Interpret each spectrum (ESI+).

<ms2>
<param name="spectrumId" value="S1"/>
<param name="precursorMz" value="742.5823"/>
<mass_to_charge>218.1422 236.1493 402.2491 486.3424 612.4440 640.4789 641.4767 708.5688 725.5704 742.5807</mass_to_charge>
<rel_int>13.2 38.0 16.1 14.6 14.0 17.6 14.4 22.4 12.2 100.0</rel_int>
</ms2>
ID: Not annotated. Elutes at 10.1 min.

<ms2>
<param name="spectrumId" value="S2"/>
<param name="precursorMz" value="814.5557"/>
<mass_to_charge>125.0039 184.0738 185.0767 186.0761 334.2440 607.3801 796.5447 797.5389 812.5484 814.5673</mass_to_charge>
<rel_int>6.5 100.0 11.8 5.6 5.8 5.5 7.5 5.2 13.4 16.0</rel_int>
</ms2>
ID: Likely the lipid PC 36:4;O2 (C44H80NO10P, [M+H]+). Elutes at 10.1 min.
Annotated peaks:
- 814.5673: precursor
- 797.5389: C44H78O10P+ (NH3 lost)
- 184.0738: C5H15NO4P+

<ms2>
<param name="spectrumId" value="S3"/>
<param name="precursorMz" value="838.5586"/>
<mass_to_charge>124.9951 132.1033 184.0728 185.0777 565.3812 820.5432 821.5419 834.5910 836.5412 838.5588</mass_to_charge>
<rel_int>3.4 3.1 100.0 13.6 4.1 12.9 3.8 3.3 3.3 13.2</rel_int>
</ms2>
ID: Ion C46H81NO10P+, likely [M+H]+ of C46H80NO10P; structure open. Class: Glycerophospholipids. Elutes at 10.1 min.
Annotated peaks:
- 838.5588: precursor
- 184.0728: C5H15NO4P+

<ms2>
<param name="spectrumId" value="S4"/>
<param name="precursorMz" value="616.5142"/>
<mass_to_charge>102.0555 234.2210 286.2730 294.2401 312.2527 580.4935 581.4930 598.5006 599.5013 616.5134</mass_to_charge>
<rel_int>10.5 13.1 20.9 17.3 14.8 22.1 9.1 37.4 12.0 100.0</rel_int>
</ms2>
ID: Ion C35H70NO7+, likely [M+H]+ of C35H69NO7; structure open. Elutes at 10.3 min.

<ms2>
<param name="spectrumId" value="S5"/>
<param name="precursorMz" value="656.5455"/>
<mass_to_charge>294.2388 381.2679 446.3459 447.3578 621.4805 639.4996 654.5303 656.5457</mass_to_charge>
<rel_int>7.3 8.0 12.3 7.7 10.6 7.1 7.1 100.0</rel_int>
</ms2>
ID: Ion formula probably C38H74NO7+. Elutes at 11.0 min.

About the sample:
Sample origin: Cyanobacteria
Acquired on: maXis
Title: Cyanobacteria Plate 32 33 34
Accession: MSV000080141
